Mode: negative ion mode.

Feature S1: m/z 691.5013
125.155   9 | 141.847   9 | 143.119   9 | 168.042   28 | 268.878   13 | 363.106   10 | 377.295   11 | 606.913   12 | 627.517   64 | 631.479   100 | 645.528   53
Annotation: Ion formula C36H72N2O8P-; adduct and structure open. The spectrum may be mixed. RT 4.2 min. Energy setting: 35.

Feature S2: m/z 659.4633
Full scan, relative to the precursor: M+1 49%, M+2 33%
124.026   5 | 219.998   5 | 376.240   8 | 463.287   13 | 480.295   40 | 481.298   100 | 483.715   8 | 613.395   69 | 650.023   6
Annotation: Ion formula probably C36H68O8P-. Another ion of the same compound would help confirm this. RT 4.5 min. Energy setting: 35.

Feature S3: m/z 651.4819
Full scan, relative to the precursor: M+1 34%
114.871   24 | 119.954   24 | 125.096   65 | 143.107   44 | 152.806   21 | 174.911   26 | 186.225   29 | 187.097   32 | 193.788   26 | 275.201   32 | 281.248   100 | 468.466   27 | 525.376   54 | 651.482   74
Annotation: Candidate ion formulas, none certain: C38H67O8-, score 0.53. If right, neutral C38H68O8, [M-H]-. Under C38H67O8-: fragments: 525.376 C30H53O7-, 281.248 C18H33O2-, 275.201 C18H27O2-, 187.097 C9H15O4-, 143.107 C8H15O2-, 125.096 C8H13O-. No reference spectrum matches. RT 4.5 min. Energy setting: 35.

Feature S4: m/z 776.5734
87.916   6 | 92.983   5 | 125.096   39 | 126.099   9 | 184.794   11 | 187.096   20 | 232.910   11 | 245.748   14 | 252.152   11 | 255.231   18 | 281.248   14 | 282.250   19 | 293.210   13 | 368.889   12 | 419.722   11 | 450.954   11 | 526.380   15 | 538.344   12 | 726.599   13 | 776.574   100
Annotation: Ion formula probably C46H79O9-. RT 4.4 min. Energy setting: 35.

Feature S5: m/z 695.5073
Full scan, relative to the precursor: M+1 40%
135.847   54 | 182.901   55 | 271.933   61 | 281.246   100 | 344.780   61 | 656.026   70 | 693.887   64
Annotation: Likely inorganic or metal-containing ion. Estimated probability 0.65. RT 4.5 min. Energy setting: 35.

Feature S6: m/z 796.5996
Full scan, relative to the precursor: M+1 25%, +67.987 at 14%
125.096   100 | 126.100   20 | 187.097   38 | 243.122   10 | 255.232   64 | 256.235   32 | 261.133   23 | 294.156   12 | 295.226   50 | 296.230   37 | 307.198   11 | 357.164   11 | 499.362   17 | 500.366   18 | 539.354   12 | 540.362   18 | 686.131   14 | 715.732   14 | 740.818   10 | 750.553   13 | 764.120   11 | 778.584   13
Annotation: Likely formula C46H84O10 ([M-H]-, ion C46H83O10-). The selected precursor is its M+1 isotope peak. Estimated probability 0.82. RT 4.8 min. Energy setting: 35.

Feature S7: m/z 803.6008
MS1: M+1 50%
97.065   2 [C6H9O-] | 123.081   2 [C8H11O-] | 125.096   39 [C8H13O-] | 151.112   2 [C10H15O-] | 187.096   21 [C9H15O4-] | 195.138   3 [C12H19O2-] | 223.026   1 | 243.122   10 [C12H19O5-] | 247.979   1 | 260.791   1 | 261.133   12 [C12H21O6-] | 277.215   5 [C18H29O2-] | 279.231   2 [C18H31O2-] | 281.247   39 [C18H33O2-] | 295.226   25 [C18H31O3-] | 297.242   2 [C18H33O3-] | 406.089   1 | 525.377   28 [C30H53O7-] | 539.356   18 [C30H51O8-] | 597.231   1 | 731.903   1 | 803.600   100 [C48H83O9- precursor]
Annotation: Ion formula probably C48H83O9-. RT 4.5 min. Energy setting: 35.

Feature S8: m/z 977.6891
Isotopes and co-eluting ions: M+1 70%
138.847   13 | 151.200   17 | 255.232   100 [C16H31O2-] | 264.100   20 | 266.315   22 | 281.087   21 | 295.226   44 [C18H31O3-] | 633.244   21 | 751.410   23 [C40H64O11P-]
Annotation: Ion formula probably C56H98O11P-. Another ion of the same compound would help confirm this. Estimated probability 0.59. RT 6.1 min. Energy setting: 35.

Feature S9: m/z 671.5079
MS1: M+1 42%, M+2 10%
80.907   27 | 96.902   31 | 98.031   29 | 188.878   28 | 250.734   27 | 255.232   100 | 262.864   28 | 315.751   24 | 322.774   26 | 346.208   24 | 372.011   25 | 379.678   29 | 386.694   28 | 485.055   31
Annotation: Likely inorganic or metal-containing ion. Estimated probability 0.65. RT 6.1 min. Energy setting: 35.

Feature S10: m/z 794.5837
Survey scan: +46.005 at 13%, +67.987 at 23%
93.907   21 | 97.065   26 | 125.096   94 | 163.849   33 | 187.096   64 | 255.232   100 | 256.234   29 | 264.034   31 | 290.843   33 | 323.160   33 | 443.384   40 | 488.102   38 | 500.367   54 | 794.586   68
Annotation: Likely formula C46H82O10 ([M-H]-, ion C46H81O10-). The selected precursor is its M+1 isotope peak. Estimated probability 0.70. RT 4.6 min. Energy setting: 35.

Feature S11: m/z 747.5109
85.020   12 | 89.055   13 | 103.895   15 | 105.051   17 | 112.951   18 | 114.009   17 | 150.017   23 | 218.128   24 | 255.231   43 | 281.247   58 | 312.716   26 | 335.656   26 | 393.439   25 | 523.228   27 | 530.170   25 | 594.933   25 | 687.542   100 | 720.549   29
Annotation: Ion formula probably C40H76O10P-. This scan alone may not settle the call. RT 6.1 min. Energy setting: 35.

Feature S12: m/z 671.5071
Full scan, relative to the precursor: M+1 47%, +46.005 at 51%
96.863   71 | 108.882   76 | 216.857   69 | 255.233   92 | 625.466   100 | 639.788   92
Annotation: Likely inorganic or metal-containing ion. Estimated probability 0.65. RT 4.3 min. Energy setting: 35.

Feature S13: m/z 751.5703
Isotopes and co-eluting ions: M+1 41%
97.065   5 [C6H9O-] | 101.869   3 | 105.870   4 | 125.096   11 [C8H13O-] | 141.092   9 [C8H13O2-] | 146.194   5 | 151.085   5 | 167.106   9 [C10H15O2-] | 200.837   5 | 227.200   12 [C14H27O2-] | 255.231   20 [C16H31O2-] | 281.247   7 [C18H33O2-] | 474.670   7 | 512.701   6 | 541.375   6 [C30H53O8-] | 705.527   18 [C42H73O8- (loss of C2H6O)] | 751.570   100 [C44H79O9- precursor]
Annotation: Ion formula probably C44H79O9-. This scan alone may not settle the call. Estimated probability 0.76. RT 5.8 min. Energy setting: 35.

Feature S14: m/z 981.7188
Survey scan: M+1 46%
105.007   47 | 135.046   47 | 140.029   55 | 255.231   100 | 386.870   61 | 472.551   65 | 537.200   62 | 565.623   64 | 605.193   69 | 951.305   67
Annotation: Ion formula probably C63H97O8-. RT 4.8 min. Energy setting: 35.

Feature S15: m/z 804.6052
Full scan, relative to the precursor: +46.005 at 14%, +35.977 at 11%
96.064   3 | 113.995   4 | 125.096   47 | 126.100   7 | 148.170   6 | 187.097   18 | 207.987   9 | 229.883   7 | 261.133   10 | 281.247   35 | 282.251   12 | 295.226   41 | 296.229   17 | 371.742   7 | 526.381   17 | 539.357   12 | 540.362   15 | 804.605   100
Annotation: Ion formula probably C48H83O9-. RT 5.3 min. Energy setting: 35.

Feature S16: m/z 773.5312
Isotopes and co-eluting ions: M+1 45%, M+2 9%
85.950   2 | 100.933   5 | 115.920   5 | 124.028   3 | 126.160   3 | 158.975   6 | 193.088   4 | 281.247   100 [C18H33O2-] | 462.286   7 | 463.285   9 | 534.069   5 | 595.384   12 | 727.482   8 | 773.531   98 [C42H78O10P- precursor]
Annotation: Likely formula C42H79O10P ([M-H]-, ion C42H78O10P-). Class: Glycerophospholipids. Estimated probability 0.85. RT 5.5 min. Energy setting: 35.

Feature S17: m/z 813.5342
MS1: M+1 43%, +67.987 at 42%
98.975   7 | 99.952   7 | 100.933   8 | 105.872   7 | 112.134   9 | 112.985   100 [C2H2NaO4-] | 115.864   8 | 120.860   9 | 121.958   9 | 188.870   17 | 506.310   13 | 685.525   46 | 721.430   15 | 808.189   15
Annotation: Ion formula probably C41H79N2NaO10P-. Another ion of the same compound would help confirm this. Estimated probability 0.62. RT 5.4 min. Energy setting: 35.

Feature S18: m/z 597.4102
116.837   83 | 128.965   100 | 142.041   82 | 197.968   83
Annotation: Ion formula probably C35H58NaO6-. Another ion of the same compound would help confirm this. Some main peaks are unassigned, so the spectrum may be mixed. The spectrum may be mixed. RT 4.8 min. Energy setting: 35.

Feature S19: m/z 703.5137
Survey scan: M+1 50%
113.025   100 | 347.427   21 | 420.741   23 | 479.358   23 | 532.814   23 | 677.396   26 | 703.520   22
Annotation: Candidate ion formulas, none certain: C42H71O8-, score 0.13. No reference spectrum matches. RT 5.8 min. Energy setting: 35.

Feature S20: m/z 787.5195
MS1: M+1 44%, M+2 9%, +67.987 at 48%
112.985   100 [C2H2NaO4-] | 135.101   6 [C6H15O3-] | 168.042   9 | 178.119   8 | 199.086   8 | 206.771   7 | 226.796   9 | 228.918   10 | 244.865   8 | 249.136   8 | 291.085   8 | 659.511   30
Annotation: Ion formula probably C39H77N2NaO10P-. Another ion of the same compound would help confirm this. Estimated probability 0.72. RT 5.3 min. Energy setting: 35.

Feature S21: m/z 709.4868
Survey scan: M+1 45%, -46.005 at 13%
112.986   80 [C2F3O2-] | 134.927   52 | 195.811   54 | 257.871   53 | 281.248   100 [C18H33O2-]
Annotation: Ion formula probably C38H68F3O8-. Another ion of the same compound would help confirm this. Estimated probability 0.80. RT 4.1 min. Energy setting: 35.

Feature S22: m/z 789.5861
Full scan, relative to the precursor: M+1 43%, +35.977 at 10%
111.081   32 [C7H11O-] | 173.081   15 [C8H13O4-] | 184.780   8 | 207.210   8 [C15H27-] | 222.211   12 | 271.337   10 | 281.247   38 [C18H33O2-] | 282.189   10 | 282.995   9 | 295.227   23 [C18H31O3-] | 349.212   12 | 353.940   9 | 435.050   11 | 511.362   31 [C29H51O7-] | 525.339   16 [C29H49O8-] | 735.178   12 | 789.585   100 [C47H81O9- precursor]
Annotation: Likely formula C47H82O9 ([M-H]-, ion C47H81O9-). Estimated probability 0.75. RT 5.0 min. Energy setting: 35.

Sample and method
Sample origin: Homo sapiens
Mass spectrometer: Obitrap ID-X Tribrid
Clinical group: deceased body donor
Material: tibial bone
Method: HILIC, negative ESI, metabolomics
Decomposition stage: Fresh
Time: 2-10 days (fresh, pre-placement)
Data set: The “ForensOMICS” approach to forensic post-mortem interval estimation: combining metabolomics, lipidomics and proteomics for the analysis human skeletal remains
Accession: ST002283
